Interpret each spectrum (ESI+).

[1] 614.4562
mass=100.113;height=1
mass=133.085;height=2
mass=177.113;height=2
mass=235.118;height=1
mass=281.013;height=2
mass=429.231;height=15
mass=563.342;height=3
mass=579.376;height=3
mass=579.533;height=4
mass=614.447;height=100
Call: Small ions: 100.113 C6H14N+. Eluted at 964 s.

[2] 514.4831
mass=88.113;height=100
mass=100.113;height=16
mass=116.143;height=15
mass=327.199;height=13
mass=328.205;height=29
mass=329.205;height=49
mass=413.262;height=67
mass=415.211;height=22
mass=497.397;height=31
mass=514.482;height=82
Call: Small ions: 116.143 C7H18N+. Eluted at 981 s.

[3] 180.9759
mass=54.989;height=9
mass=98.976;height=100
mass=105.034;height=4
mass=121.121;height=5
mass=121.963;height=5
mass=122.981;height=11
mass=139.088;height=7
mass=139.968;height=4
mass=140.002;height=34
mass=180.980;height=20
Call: Likely inorganic or metal-containing ion. Eluted at 927 s.

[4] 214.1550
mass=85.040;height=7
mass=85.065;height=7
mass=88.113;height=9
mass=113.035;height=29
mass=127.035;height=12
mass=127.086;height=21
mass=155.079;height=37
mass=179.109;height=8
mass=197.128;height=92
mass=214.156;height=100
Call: Best ion formula, uncertain: C10H20N3O2+. Eluted at 1072 s.
Peaks:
- 85.040 C3H5N2O+ (loss of C7H15NO)
- 85.065 C5H9O+ (loss of C5H11N3O)
- 88.113 C5H14N+ (loss of C5H6N2O2)
- 113.035 C4H5N2O2+ (loss of C6H15N)
- 127.086 C6H11N2O+ (loss of C4H9NO)
- 197.128 C10H17N2O2+ (loss of NH3)
- 214.156 precursor

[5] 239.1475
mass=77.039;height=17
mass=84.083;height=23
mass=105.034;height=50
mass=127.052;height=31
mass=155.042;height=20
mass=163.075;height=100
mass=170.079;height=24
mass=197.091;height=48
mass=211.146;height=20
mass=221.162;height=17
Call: Small ions: 77.039 C6H5+. Eluted at 1073 s.

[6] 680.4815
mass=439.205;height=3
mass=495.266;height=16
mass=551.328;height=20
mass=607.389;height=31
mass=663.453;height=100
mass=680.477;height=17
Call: [M+NH4]+ of C42H63O4P; probably Tris(2,4-di-tert-butylphenyl)phosphate, CC(C)(C)c1ccc(OP(=O)(Oc2ccc(C(C)(C)C)cc2C(C)(C)C)Oc2ccc(C(C)(C)C)cc2C(C)(C)C)c(C(C)(C)C)c1 or a near isomer. Eluted at 1000 s.
Candidates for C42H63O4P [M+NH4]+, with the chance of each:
- Tris(2,4-di-tert-butylphenyl)phosphate, CC(C)(C)c1ccc(OP(=O)(Oc2ccc(C(C)(C)C)cc2C(C)(C)C)Oc2ccc(C(C)(C)C)cc2C(C)(C)C)c(C(C)(C)C)c1 (0.36)
- other (0.64)
Peaks:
- 495.266 C30H40O4P+ (loss of C12H27N)
- 551.328 C34H48O4P+ (loss of C8H19N)
- 607.389 C38H56O4P+ (loss of C4H11N)
- 663.453 C42H64O4P+ (loss of NH3)
- 680.477 precursor

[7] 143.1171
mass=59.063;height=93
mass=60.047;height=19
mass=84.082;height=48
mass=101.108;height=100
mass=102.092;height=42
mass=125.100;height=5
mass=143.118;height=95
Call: Best ion formula, uncertain: C7H15N2O+. This spectrum alone may not be enough to confirm it. Eluted at 1018 s.

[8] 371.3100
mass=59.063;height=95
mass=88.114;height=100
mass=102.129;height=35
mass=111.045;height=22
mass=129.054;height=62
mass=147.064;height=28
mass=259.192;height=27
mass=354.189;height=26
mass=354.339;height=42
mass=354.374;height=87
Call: Small ions: 111.045 C6H7O2+. Eluted at 985 s.

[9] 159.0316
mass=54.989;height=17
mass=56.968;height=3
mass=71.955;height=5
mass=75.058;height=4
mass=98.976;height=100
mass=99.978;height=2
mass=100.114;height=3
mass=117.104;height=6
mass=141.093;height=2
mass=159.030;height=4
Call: Likely inorganic or metal-containing ion. Eluted at 1099 s.

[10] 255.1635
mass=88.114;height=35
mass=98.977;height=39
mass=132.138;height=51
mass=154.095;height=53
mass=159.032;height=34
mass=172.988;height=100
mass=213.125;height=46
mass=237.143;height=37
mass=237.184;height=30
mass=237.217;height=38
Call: Unknown. Eluted at 966 s.

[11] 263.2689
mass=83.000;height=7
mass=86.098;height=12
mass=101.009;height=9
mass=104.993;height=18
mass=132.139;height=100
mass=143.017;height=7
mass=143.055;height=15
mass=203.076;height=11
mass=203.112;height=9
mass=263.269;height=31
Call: Best ion formula, uncertain: C14H35N2O2+. This ion alone may not settle the call. Eluted at 1068 s.
Peaks:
- 132.139 C7H18NO+ (loss of C7H17NO)
- 263.269 precursor

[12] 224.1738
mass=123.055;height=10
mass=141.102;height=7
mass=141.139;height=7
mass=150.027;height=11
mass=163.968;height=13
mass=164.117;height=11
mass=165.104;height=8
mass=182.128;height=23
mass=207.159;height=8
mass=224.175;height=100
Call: Neutral losses: C3H6 to 182.128. Small ions: 141.139 C8H17N2+. Eluted at 961 s.

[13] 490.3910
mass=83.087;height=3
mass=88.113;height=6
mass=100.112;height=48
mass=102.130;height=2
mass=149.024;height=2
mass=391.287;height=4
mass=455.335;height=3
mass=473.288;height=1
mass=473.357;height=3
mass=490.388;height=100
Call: Likely formula C30H51NO4 ([M+H]+, ion C30H52NO4+). Eluted at 1008 s.
Peaks:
- 88.113 C5H14N+
- 100.112 C6H14N+
- 490.388 precursor

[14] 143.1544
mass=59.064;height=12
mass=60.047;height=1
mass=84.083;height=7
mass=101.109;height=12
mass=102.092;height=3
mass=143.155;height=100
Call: Best ion formula, uncertain: C8H19N2+. This spectrum alone may not be enough to confirm it. Eluted at 1070 s.

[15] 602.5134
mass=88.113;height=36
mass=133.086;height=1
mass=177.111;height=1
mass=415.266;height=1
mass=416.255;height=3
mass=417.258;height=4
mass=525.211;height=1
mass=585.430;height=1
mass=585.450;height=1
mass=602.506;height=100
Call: Small ions: 88.113 C5H14N+. Ranked ion formulas (unconfirmed): C38H68NO4+ 0.46. Eluted at 1058 s.

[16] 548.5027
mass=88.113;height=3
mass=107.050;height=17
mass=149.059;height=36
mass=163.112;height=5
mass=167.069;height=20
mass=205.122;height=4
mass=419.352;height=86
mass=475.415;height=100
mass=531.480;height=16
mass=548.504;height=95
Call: Tentatively Irganox 1076, CCCCCCCCCCCCCCCCCCOC(=O)CCc1cc(C(C)(C)C)c(O)c(C(C)(C)C)c1 or a related isomer (C35H62O3, [M+NH4]+). Eluted at 939 s.
Candidates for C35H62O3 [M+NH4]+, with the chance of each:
- Irganox 1076, CCCCCCCCCCCCCCCCCCOC(=O)CCc1cc(C(C)(C)C)c(O)c(C(C)(C)C)c1 (0.54)
- octadecyl 3-(2,3-ditert-butyl-4-hydroxyphenyl)propanoate, CCCCCCCCCCCCCCCCCCOC(=O)CCc1ccc(O)c(C(C)(C)C)c1C(C)(C)C (0.03)
- other (0.43)
Peaks:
- 107.050 C7H7O+
- 149.059 C9H9O2+
- 163.112 C11H15O+
- 167.069 C9H11O3+
- 205.122 C13H17O2+
- 419.352 C27H47O3+ (loss of C8H19N)
- 475.415 C31H55O3+ (loss of C4H11N)
- 531.480 C35H63O3+ (loss of NH3)
- 548.504 precursor

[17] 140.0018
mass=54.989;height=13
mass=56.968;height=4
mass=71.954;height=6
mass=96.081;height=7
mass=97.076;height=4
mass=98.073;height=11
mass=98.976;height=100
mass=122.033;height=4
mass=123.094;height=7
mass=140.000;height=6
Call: Likely inorganic or metal-containing ion. Eluted at 1067 s.

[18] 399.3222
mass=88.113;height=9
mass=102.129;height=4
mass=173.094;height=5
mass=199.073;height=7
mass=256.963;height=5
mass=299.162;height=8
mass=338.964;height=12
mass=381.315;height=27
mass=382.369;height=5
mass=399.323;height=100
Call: Small ions: 102.129 C6H16N+, 88.113 C5H14N+. Eluted at 1056 s.

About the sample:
Species: Homo sapiens
Run details: material: postmortem serum; clinical group: Sudden Infant Death Syndrome; method: positive mode
Project: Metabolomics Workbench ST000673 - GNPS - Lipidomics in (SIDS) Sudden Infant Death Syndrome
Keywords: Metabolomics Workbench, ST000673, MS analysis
